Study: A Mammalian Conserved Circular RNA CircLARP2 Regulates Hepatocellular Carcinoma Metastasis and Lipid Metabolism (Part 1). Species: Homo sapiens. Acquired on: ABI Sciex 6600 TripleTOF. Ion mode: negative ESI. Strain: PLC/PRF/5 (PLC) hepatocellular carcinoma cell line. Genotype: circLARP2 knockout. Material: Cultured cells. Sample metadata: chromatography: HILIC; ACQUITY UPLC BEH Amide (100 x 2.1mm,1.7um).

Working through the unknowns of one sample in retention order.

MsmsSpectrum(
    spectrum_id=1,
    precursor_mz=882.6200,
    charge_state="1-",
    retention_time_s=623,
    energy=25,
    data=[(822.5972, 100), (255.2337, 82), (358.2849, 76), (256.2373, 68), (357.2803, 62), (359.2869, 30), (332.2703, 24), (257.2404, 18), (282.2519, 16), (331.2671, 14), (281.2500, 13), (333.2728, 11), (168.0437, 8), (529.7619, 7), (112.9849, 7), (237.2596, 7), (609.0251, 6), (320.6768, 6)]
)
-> Ion formula probably C49H87NO10P-. What was isolated is the M+2 isotope of that ion.

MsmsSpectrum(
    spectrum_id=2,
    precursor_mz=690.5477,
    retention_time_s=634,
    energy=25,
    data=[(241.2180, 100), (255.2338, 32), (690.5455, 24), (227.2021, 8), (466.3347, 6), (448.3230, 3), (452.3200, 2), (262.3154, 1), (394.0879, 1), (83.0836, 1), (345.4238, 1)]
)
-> A weak lead: PE O-33:0, C38H78NO7P, [M-H]-. Estimated probability 0.68.
Peak formulas, by exact mass: 227.2021 = C14H27O2-; 241.2180 = C15H29O2-; 255.2338 = C16H31O2-; 690.5455 = C38H77NO7P- precursor

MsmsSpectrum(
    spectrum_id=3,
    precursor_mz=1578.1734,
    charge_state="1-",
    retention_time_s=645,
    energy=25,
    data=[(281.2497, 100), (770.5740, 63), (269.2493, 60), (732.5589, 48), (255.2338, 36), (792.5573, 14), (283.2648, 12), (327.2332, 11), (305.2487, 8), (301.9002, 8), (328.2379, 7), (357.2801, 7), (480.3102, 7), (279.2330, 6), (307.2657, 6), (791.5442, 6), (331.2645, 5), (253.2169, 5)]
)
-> Probably PS O-37:1, C43H84NO9P, as [2M-H]-. Another ion of the same compound would help confirm this. Estimated probability 0.74.
Peak formulas, by exact mass: 255.2338 = C16H31O2-; 269.2493 = C17H33O2-; 279.2330 = C18H31O2-; 281.2497 = C18H33O2-; 283.2648 = C18H35O2-; 305.2487 = C20H33O2-; 307.2657 = C20H35O2-; 327.2332 = C22H31O2-; 331.2645 = C22H35O2-; 357.2801 = C24H37O2-; 480.3102 = C23H47NO7P-

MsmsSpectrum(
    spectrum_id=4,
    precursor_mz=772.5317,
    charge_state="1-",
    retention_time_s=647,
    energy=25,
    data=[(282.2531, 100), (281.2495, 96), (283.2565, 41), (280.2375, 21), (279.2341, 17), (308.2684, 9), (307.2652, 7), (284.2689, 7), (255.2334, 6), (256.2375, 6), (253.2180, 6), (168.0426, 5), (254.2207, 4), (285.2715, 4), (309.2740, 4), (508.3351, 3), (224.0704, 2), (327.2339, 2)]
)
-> Ion formula probably C45H75NO7P-. Another ion of the same compound would help confirm this. Estimated probability 0.57. The spectrum may be mixed.
Peak formulas, by exact mass: 168.0426 = C4H11NO4P-; 253.2180 = C16H29O2-; 255.2334 = C16H31O2-; 279.2341 = C18H31O2-; 281.2495 = C18H33O2-; 307.2652 = C20H35O2-

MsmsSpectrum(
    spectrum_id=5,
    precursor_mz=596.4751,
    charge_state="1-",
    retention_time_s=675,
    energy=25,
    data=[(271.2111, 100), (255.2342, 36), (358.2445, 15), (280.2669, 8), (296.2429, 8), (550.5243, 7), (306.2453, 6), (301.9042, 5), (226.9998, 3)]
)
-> [M-H]- of C35H67NO4S; a weak lead is 2-(hexadecanoylamino)-3-hexadecanoylsulfanylpropanoic acid, CCCCCCCCCCCCCCCC(=O)NC(CSC(=O)CCCCCCCCCCCCCCC)C(=O)O or something close to it. Class: Carboxylic acids and derivatives. Estimated probability 0.55.
Candidates for C35H67NO4S [M-H]-, with the chance of each: 55% 2-(hexadecanoylamino)-3-hexadecanoylsulfanylpropanoic acid, CCCCCCCCCCCCCCCC(=O)NC(CSC(=O)CCCCCCCCCCCCCCC)C(=O)O; 45% something else
Peak formulas, by exact mass: 255.2342 = C16H31O2-; 271.2111 = C16H31OS-; 296.2429 = C18H34NS-; 306.2453 = C19H32NO2-

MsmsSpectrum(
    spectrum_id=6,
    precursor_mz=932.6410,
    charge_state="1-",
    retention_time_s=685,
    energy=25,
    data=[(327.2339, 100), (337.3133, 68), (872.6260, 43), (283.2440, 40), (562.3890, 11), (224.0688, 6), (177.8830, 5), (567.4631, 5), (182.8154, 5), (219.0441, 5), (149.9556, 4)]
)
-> A weak lead: PC 44:7, C52H90NO8P, [M+HCOO]-. Estimated probability 0.62.
Peak formulas, by exact mass: 219.0441 = C8H12O5P-; 283.2440 = C21H31-; 327.2339 = C22H31O2-; 562.3890 = C29H57NO7P-; 567.4631 = C34H63O6-

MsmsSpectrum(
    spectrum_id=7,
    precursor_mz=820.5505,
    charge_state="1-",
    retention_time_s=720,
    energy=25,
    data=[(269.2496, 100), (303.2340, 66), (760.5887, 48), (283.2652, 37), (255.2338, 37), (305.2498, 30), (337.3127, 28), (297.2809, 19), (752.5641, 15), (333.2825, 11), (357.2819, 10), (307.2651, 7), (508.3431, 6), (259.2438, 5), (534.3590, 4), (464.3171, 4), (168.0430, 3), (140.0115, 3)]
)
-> Ion formula probably C44H80NNaO9P-. Another ion of the same compound would help confirm this. Estimated probability 0.52. The spectrum may be mixed.
Peak formulas, by exact mass: 255.2338 = C16H31O2-; 259.2438 = C19H31-; 269.2496 = C17H33O2-; 283.2652 = C18H35O2-; 297.2809 = C19H37O2-; 303.2340 = C20H31O2-; 305.2498 = C20H33O2-; 307.2651 = C20H35O2-; 337.3127 = C22H41O2-; 357.2819 = C24H37O2-; 534.3590 = C27H53NO7P-; 752.5641 = C43H79NO7P- (loss of CHNaO2)

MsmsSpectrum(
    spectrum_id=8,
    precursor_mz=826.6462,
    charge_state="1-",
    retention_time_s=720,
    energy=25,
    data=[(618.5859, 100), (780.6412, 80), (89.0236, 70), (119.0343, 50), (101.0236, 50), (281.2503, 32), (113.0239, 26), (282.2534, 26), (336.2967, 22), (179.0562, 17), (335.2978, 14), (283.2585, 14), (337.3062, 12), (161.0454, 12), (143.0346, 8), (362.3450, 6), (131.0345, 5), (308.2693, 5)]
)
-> The ion is C47H88NO10-.

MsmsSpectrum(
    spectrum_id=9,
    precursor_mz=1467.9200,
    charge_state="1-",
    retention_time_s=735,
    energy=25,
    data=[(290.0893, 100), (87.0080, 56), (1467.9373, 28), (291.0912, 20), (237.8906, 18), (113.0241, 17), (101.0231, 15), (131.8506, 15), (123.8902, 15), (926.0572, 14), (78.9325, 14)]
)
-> [M-H]- of C73H133N3O26; a weak lead is GM2 d20:1/22:0, CCCCCCCCCCCCCCCC=CC(O)C(COC1OC(CO)C(OC2OC(CO)C(OC3OC(CO)C(O)C(O)C3NC(C)=O)C(OC3(C(=O)O)CC(O)C(NC(C)=O)C(C(O)C(O)CO)O3)C2O)C(O)C1O)NC(=O)CCCCCCCCCCCCCCCCCCCCC or something close to it. What was isolated is the M+1 isotope of that ion. Estimated probability 0.51.

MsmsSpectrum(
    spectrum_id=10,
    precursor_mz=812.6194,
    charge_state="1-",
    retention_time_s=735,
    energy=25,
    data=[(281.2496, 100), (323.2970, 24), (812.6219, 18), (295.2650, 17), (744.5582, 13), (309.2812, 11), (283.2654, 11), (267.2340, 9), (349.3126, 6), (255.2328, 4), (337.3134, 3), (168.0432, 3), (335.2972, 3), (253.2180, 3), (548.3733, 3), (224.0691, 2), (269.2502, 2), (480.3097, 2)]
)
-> Ion C46H87NO8P-, likely [M-H]- of C46H88NO8P; structure open. Estimated probability 0.78. The spectrum may be mixed.
Peak formulas, by exact mass: 255.2328 = C16H31O2-; 267.2340 = C17H31O2-; 281.2496 = C18H33O2-; 283.2654 = C18H35O2-; 295.2650 = C19H35O2-; 309.2812 = C20H37O2-; 323.2970 = C21H39O2-; 349.3126 = C23H41O2-; 744.5582 = C41H79NO8P- (loss of C5H8); 812.6219 = C46H87NO8P- precursor

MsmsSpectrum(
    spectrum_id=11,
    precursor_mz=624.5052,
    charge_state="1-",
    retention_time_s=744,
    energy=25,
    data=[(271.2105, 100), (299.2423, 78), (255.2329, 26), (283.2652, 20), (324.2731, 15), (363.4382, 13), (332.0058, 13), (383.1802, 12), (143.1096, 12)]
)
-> Ranked ion formulas (unconfirmed): C37H70NO4S-, score 0.62. Under C37H70NO4S-: fragments: 324.2731 C20H38NS-, 299.2423 C18H35OS-, 283.2652 C18H35O2-, 271.2105 C16H31OS-, 255.2329 C16H31O2-.

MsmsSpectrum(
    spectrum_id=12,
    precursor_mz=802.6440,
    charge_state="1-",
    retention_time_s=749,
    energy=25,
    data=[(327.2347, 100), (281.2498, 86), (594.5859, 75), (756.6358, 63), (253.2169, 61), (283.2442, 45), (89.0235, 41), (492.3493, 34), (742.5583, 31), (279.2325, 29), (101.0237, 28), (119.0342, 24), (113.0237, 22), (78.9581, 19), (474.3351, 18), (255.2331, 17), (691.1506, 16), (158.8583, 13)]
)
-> The ion is C45H88NO10-.

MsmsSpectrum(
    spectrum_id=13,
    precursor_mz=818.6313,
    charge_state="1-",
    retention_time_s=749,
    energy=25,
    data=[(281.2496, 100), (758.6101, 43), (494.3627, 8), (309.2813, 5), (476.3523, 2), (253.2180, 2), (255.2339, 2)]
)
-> A weak lead: PC O-36:1, C44H88NO7P, [M+HCOO]-. Estimated probability 0.61.
Peak formulas, by exact mass: 281.2496 = C18H33O2-; 309.2813 = C20H37O2-; 494.3627 = C25H53NO6P-; 758.6101 = C43H85NO7P- (loss of C2H4O2)

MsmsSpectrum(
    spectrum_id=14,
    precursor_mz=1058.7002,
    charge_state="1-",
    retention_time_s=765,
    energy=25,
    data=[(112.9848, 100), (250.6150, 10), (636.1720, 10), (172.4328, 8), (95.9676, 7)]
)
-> Ion formula probably C54H101NNaO17-. Another ion of the same compound would help confirm this.

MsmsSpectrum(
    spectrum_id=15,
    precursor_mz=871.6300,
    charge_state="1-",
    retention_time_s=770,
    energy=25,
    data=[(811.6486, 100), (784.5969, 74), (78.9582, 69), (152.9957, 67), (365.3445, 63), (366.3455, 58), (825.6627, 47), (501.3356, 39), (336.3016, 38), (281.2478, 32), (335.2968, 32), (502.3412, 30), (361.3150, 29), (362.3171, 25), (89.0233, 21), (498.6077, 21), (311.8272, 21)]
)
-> Ion formula probably C48H89NO10P-. What was isolated is the M+1 isotope of that ion. The spectrum may be mixed.

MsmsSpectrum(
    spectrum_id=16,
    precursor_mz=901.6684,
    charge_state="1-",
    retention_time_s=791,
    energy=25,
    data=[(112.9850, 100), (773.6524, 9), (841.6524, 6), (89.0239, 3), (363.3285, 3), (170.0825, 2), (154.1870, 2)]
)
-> Ion formula probably C47H95N2NaO10P-. Another ion of the same compound would help confirm this.

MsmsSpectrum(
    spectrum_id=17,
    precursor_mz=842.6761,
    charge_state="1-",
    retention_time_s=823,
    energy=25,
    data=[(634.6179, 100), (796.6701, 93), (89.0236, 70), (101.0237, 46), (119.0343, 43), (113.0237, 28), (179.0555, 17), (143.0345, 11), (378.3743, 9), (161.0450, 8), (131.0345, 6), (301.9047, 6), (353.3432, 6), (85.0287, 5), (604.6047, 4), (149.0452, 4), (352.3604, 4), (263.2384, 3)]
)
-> The ion is C48H92NO10-.

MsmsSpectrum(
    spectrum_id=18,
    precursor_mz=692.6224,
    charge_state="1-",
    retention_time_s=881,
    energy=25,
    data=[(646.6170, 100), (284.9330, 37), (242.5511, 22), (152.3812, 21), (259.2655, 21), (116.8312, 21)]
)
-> The ion is C43H82NO5-. Estimated probability 0.94.
Peak formulas, by exact mass: 259.2655 = C16H35O2-; 646.6170 = C42H80NO3- (loss of CH2O2)

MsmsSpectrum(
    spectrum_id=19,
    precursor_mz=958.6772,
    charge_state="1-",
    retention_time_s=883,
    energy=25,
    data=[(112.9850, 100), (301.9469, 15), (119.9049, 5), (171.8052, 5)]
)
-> Ion formula probably C50H98NNaO12P-. Another ion of the same compound would help confirm this.

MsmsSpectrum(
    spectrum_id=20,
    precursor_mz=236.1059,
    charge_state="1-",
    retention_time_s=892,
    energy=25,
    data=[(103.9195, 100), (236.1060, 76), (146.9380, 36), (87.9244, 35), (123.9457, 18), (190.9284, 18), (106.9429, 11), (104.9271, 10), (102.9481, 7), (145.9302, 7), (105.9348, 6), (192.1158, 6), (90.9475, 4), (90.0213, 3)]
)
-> Likely inorganic or metal-containing ion. Estimated probability 0.80. The spectrum may be mixed.

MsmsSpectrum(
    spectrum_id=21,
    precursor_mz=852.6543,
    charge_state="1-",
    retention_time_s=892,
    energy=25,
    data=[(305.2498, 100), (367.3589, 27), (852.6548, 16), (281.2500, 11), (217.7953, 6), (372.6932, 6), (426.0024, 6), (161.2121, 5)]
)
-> A weak lead: PE 44:3, C49H92NO8P, [M-H]-. Estimated probability 0.51.
Peak formulas, by exact mass: 281.2500 = C18H33O2-; 305.2498 = C20H33O2-; 367.3589 = C24H47O2-; 852.6548 = C49H91NO8P- precursor

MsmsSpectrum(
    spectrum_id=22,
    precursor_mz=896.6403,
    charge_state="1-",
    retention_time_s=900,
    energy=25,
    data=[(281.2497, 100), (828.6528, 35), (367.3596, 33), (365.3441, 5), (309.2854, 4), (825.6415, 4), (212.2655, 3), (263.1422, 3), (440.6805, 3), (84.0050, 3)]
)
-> A weak lead: PE 42:1, C47H92NO8P, [M-H+HCOONa]-. Another ion of the same compound would help confirm this. Estimated probability 0.53.
Peak formulas, by exact mass: 281.2497 = C18H33O2-; 365.3441 = C24H45O2-; 367.3596 = C24H47O2-; 828.6528 = C47H91NO8P- (loss of CHNaO2)

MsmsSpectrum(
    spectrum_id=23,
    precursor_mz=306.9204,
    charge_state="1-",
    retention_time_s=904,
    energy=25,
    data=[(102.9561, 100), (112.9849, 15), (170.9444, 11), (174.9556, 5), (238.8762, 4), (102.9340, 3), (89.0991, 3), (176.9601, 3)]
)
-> Likely inorganic or metal-containing ion. Estimated probability 0.80.

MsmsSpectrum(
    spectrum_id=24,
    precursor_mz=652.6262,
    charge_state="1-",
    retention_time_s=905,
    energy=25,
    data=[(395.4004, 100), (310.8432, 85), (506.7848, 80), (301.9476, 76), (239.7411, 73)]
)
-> Likely inorganic or metal-containing ion. Estimated probability 0.65.

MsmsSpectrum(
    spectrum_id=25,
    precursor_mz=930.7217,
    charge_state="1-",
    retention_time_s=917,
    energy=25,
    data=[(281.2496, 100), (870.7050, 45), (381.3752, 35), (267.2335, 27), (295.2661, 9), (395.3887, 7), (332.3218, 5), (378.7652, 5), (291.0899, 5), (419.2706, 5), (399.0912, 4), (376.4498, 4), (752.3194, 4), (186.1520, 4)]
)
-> Ion formula probably C52H101NO10P-. Estimated probability 0.84.
Peak formulas, by exact mass: 267.2335 = C17H31O2-; 281.2496 = C18H33O2-; 295.2661 = C19H35O2-; 381.3752 = C25H49O2-
